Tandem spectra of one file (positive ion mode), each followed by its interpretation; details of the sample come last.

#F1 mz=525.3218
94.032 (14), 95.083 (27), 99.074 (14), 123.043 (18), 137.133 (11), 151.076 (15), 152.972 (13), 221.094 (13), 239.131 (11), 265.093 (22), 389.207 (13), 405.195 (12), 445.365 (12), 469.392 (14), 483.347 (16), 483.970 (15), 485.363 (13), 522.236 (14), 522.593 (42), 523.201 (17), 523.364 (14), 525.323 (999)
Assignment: Neutral losses: SO3 to 445.365. Low-mass fragments fit 137.133 C10H17+. Eluted at 11.5 min.

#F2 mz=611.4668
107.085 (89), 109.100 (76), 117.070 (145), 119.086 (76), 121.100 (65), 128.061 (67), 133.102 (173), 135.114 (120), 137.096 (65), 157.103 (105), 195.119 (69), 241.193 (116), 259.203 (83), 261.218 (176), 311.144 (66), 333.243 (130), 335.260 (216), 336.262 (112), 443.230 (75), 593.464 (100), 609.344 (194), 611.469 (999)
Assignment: The ion is C39H63O5+. Eluted at 11.5 min.

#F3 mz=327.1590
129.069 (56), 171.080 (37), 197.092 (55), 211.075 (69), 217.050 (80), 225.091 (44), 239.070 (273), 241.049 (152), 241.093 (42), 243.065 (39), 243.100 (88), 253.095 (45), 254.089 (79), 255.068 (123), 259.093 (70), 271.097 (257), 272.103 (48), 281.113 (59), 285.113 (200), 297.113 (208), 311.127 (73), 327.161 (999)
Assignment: Ranked ion formulas (unconfirmed): C20H23O4+ (62% of fragment height). If C20H23O4+: main product ions: 311.127 C19H19O4+, 297.113 C18H17O4+, 285.113 C17H17O4+, 271.097 C16H15O4+, 243.065 C14H11O4+, 241.049 C14H9O4+, 239.070 C15H11O3+, 225.091 C15H13O2+, 217.050 C12H9O4+, 211.075 C14H11O2+, 171.080 C12H11O+. Neutral losses: C4H8 to 271.097. Eluted at 11.6 min.

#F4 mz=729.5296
81.071 (40), 91.054 (31), 119.050 (64, C8H7O+), 123.082 (31), 135.114 (40), 147.045 (999, C9H7O2+), 148.050 (58), 163.071 (26), 165.054 (35), 265.140 (32), 277.988 (26), 309.242 (104, C19H33O3+), 313.272 (105), 413.186 (26), 473.291 (28), 600.508 (43), 685.394 (46), 686.401 (30), 711.522 (55, C44H71O7+ (loss of H2O)), 713.564 (31), 726.410 (30), 729.534 (164, C44H73O8+ precursor)
Assignment: Best ion formula, uncertain: C44H73O8+. (p = 0.59). Eluted at 11.6 min.

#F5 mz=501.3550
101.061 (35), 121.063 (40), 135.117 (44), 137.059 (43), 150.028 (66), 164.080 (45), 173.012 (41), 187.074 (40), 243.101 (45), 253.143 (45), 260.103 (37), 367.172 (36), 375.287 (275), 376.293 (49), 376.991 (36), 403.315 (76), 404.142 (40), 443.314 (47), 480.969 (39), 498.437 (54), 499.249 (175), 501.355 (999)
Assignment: Best ion formula, uncertain: C29H50NaO5+. This ion alone may not settle the call. Eluted at 11.6 min.

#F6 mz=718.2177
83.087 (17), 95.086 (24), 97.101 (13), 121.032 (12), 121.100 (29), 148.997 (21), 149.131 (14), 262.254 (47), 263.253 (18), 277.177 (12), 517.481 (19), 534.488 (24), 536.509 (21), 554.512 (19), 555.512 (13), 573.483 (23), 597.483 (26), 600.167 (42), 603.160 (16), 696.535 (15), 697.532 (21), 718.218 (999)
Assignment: Low-mass fragments fit 97.101 C7H13+, 95.086 C7H11+. Eluted at 11.6 min.

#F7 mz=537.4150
81.069 (50, C6H9+), 93.066 (76), 107.083 (46), 119.084 (60), 123.042 (49), 129.071 (60), 143.085 (78, C11H11+), 147.115 (125), 189.125 (121), 207.139 (225, C13H19O2+), 208.139 (61), 223.121 (51), 281.175 (986, C16H25O4+), 282.179 (311), 282.270 (60), 313.275 (472), 314.270 (86), 519.405 (701, C32H55O5+ (loss of H2O)), 519.458 (62), 520.410 (443, C32H56O5+•), 535.398 (999), 537.408 (74)
Assignment: Best ion formula, uncertain: C32H57O6+. A better scan would help confirm this. (p = 0.84). Eluted at 11.6 min.

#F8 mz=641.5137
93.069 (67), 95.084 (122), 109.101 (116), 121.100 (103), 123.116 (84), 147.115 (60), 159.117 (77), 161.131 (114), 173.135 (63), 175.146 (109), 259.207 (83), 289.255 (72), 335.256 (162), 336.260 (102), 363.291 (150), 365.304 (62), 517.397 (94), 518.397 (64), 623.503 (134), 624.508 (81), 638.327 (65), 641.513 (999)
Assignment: The ion is C41H69O5+. Eluted at 11.7 min.

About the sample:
Organism: Citrus sinensis
Acquired on: maXis 4G
Preparation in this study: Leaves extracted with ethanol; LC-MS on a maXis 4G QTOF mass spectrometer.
Material: leaf
Extract: ethanol
Method: maXis 4G LC-MS
Dataset: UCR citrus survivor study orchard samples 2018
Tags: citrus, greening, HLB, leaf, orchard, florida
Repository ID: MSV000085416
